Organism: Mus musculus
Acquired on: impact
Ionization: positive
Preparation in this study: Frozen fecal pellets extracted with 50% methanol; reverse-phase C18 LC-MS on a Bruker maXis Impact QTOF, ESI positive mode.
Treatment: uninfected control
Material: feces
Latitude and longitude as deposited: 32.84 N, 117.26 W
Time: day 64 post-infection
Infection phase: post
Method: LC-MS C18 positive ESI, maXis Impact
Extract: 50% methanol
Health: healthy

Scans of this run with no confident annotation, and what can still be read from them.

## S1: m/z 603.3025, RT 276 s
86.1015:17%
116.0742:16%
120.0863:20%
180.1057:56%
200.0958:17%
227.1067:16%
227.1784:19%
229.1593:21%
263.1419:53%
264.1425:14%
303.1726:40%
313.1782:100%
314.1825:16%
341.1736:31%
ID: Ion formula probably C30H43N4O9+. Estimated probability 0.53.
Fragment ions: 313.1782 C15H25N2O5+ | 303.1726 C17H23N2O3+ | 263.1419 C14H19N2O3+ | 229.1593 C16H21O+ | 227.1784 C12H23N2O2+

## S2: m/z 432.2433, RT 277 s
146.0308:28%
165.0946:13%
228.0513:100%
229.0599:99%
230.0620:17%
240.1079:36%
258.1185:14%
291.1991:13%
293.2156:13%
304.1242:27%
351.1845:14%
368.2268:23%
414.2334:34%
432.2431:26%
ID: Precursor loses H2O to 414.2334, CH2O2 + H2O to 368.2268. No formula scored well. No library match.

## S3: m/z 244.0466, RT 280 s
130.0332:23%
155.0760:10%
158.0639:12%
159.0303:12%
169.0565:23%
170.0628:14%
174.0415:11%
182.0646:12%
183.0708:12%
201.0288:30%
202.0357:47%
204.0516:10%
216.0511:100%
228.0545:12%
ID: Precursor loses CO to 216.0511, C2H2O to 202.0357. Formula candidates: C10H14NO2S2+ (score 0.81, explains 95%). The first would be C10H13NO2S2 as [M+H]+. Assuming C10H14NO2S2+: fragment formulas: 216.0511 C9H14NOS2+, 202.0357 C8H12NOS2+, 182.0646 C9H12NOS+, 174.0415 C7H12NS2+, 159.0303 C7H11S2+, 158.0639 C7H12NOS+, 130.0332 C5H8NOS+. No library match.

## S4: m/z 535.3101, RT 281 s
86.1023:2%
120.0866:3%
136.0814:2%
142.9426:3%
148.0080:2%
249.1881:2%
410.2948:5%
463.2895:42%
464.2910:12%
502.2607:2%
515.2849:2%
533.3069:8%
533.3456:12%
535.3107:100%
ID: Ion C25H47N2O8S+, likely [M+H]+ of C25H46N2O8S; structure open. A better scan would help confirm this. Estimated probability 0.73.
Chance of each structure for C25H46N2O8S [M+H]+: C[N+](C)(C)CC(CC(=O)[O-])OC(=O)CCCCCCCC=CCCCCCC(=O)NCCS(=O)(=O)O (in silico), p=0.16 | something else, p=0.84
Fragment ions: 535.3107 C25H47N2O8S+ precursor | 463.2895 C22H43N2O6S+ | 148.0080 C4H6NO3S+ | 136.0814 C5H14NOS+

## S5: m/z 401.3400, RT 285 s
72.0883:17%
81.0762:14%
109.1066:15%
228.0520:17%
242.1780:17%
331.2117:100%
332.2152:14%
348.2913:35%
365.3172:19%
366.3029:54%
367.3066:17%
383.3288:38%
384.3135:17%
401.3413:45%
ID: Ion C22H45N2O4+, likely [M+H]+ of C22H44N2O4; structure open.

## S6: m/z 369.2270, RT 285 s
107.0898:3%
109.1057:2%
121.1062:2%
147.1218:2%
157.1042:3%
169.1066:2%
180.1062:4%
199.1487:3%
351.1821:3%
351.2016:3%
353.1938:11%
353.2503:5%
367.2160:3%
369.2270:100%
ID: Composition C18H34NaO6+; not identified further. This ion alone may not settle the call.

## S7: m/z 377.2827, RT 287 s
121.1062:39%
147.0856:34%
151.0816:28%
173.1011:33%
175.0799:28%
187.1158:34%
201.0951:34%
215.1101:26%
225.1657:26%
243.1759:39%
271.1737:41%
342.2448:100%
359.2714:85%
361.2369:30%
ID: Ion formula probably C22H37N2O3+. A better scan would help confirm this. Much of the strong signal is not assigned to this ion.

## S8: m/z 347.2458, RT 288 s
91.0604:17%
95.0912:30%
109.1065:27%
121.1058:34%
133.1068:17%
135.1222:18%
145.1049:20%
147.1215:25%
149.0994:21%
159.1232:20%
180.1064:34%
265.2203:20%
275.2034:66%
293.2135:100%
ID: Ion C18H35O6+, likely [M+H]+ of C18H34O6; structure open. Much of the strong signal is not assigned to this ion.

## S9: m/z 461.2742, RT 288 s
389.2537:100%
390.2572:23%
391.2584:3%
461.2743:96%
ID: Ion C21H42NaO9+, likely [M+Na]+ of C21H42O9; structure open. Estimated probability 0.78.
Chance of each structure for C21H42O9 [M+Na]+: CC(O)COC(C)COC(C)COC(C)COC(C)COC(C)COCCC(=O)O, p=0.24 | CC(O)COC(C)COC(C)COC(C)COC(C)COC(C)COC(C)C(=O)O (in silico), p=0.11 | something else, p=0.65

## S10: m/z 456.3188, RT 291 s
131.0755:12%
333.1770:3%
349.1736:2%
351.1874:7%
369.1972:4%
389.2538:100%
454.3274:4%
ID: Ion C21H46NO9+, likely [M+NH4]+ of C21H42O9; structure open. A better scan would help confirm this. Estimated probability 0.73.
Fragment ions: 389.2538 C20H37O7+

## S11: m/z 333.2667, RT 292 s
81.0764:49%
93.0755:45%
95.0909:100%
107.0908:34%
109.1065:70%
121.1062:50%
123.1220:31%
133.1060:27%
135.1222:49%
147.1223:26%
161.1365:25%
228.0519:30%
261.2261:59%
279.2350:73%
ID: Ion C18H37O5+, likely [M+H]+ of C18H36O5; structure open. Much of the strong signal is not assigned to this ion.

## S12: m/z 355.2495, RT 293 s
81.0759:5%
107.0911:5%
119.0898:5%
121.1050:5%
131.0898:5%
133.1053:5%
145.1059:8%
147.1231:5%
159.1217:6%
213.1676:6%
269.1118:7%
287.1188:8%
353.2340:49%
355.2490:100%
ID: Composition C20H35O5+; not identified further. A better scan would help confirm this.

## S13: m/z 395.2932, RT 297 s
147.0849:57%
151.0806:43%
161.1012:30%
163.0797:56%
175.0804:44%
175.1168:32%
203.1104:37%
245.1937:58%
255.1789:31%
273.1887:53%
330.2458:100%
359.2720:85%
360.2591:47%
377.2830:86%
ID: Composition C22H39N2O4+; not identified further. A better scan would help confirm this. Much of the strong signal is not assigned to this ion.

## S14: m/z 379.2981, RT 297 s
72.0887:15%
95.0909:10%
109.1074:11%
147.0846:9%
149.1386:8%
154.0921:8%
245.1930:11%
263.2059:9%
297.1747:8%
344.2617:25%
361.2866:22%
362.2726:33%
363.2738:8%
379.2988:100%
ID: Ion formula probably C22H39N2O3+.

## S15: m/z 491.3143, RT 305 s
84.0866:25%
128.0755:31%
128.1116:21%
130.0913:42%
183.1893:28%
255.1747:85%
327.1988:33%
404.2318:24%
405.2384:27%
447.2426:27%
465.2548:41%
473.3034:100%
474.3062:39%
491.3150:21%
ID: Ion formula probably C27H43N2O6+. A better scan would help confirm this. Estimated probability 0.87.
Fragment ions: 491.3150 C27H43N2O6+ precursor | 473.3034 C27H41N2O5+ | 405.2384 C22H33N2O5+ | 327.1988 C21H27O3+ | 255.1747 C18H23O+

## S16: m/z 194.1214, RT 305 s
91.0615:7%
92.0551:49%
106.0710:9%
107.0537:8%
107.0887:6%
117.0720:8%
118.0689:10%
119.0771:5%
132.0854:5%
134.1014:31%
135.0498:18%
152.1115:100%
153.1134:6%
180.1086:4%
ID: Precursor loses C2H2O to 152.1115, C2H4O2 to 134.1014. No formula scored well. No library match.

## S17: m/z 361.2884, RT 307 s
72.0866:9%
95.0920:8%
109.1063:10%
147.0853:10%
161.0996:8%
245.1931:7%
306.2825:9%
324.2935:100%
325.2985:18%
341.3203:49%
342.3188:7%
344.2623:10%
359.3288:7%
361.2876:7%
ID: Composition C22H37N2O2+; not identified further. A better scan would help confirm this. Much of the strong signal is not assigned to this ion.

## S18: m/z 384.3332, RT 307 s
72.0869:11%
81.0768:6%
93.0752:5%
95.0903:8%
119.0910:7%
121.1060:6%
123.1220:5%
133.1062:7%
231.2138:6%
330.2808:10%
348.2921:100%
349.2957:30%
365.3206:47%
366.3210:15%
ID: No formula scored well. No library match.

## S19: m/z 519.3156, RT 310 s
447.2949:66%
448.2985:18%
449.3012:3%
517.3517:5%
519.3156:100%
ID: Ion C24H48NaO10+, likely [M+Na]+ of C24H48O10; structure open. Likely class: Carboxylic acids and derivatives. Estimated probability 0.85.
Chance of each structure for C24H48O10 [M+Na]+: CC(O)COC(C)COC(C)COC(C)COC(C)COC(C)COC(C)COCCC(=O)O, p=0.22 | CC(O)COC(C)COC(C)COC(C)COC(C)COC(C)COC(C)COC(C)C(=O)O (in silico), p=0.04 | CCCCCCCOCCOCCOCCOCCOCCOCCOCCOCCC(=O)O, p=0.03 | CC(CO)OCC(C)OCC(C)OCC(C)OCC(C)OCC(C)OCC(C)OCCC(=O)O (in silico), p=0.03 | something else, p=0.68

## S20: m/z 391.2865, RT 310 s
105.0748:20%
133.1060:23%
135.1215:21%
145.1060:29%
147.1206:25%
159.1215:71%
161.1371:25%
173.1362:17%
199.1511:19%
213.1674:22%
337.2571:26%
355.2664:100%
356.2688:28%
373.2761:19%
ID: Composition C24H39O4+; not identified further. A better scan would help confirm this. Much of the strong signal is not assigned to this ion.

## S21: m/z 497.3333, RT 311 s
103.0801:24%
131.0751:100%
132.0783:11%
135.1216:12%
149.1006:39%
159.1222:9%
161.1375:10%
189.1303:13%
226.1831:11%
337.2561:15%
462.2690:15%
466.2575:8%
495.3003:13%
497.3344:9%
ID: Ion formula probably C24H49O10+. This ion alone may not settle the call. Much of the strong signal is not assigned to this ion.

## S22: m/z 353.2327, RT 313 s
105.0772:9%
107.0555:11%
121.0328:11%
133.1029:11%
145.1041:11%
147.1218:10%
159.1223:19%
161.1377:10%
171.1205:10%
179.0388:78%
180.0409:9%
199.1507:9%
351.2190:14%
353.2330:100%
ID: Ion formula probably C20H33O5+. A better scan would help confirm this. Much of the strong signal is not assigned to this ion.

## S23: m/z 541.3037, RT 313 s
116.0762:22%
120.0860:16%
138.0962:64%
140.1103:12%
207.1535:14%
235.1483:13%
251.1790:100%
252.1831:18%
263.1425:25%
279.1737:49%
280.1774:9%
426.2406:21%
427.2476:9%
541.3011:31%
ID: Ion C29H41N4O6+, likely [M+H]+ of C29H40N4O6; structure open. Estimated probability 0.72.
Fragment ions: 541.3011 C29H41N4O6+ precursor | 427.2476 C26H35O5+ | 426.2406 C24H32N3O4+ | 235.1483 C18H19+

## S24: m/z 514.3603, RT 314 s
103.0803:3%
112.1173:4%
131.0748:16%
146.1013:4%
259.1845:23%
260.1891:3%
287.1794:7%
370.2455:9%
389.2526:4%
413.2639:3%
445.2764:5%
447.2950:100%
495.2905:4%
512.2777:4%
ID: Ion C24H52NO10+, likely [M+NH4]+ of C24H48O10; structure open. A better scan would help confirm this. Estimated probability 0.71.
Chance of each structure for C24H48O10 [M+NH4]+: CC(O)COC(C)COC(C)COC(C)COC(C)COC(C)COC(C)COC(C)C(=O)O (in silico), p=0.13 | something else, p=0.87
Fragment ions: 447.2950 C23H43O8+ | 370.2455 C16H36NO8+

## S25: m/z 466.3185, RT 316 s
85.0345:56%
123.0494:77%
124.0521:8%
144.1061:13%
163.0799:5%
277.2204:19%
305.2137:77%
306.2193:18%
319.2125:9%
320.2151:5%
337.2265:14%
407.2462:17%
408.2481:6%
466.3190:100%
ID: Ion C26H44NO6+, likely [M+H]+ of C26H43NO6; structure open.

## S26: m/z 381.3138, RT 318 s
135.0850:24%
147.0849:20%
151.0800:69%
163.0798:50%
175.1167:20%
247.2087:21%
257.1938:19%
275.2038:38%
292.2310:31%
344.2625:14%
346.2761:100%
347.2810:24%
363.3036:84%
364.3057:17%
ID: Ion formula probably C22H41N2O3+. A better scan would help confirm this. Much of the strong signal is not assigned to this ion.

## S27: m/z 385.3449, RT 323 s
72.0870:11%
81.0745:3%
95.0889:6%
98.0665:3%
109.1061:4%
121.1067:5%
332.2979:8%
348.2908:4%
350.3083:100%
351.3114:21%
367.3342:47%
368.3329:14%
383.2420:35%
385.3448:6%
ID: Ion C22H45N2O3+, likely [M+H]+ of C22H44N2O3; structure open. Estimated probability 0.71.
Fragment ions: 385.3448 C22H45N2O3+ precursor | 367.3342 C22H43N2O2+ | 350.3083 C22H40NO2+ | 332.2979 C22H38NO+

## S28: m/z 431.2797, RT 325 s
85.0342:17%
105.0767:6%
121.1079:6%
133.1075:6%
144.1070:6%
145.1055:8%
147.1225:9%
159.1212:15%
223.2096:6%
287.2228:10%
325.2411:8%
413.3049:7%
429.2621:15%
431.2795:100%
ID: Composition C24H40NaO5+; not identified further. A better scan would help confirm this.

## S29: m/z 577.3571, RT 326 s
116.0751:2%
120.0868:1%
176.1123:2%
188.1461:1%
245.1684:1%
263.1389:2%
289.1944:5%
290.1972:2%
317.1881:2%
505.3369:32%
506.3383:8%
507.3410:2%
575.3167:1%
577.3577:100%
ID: Ion C27H54NaO11+, likely [M+Na]+ of C27H54O11; structure open. Likely class: Organooxygen compounds. This ion alone may not settle the call. Estimated probability 0.89.
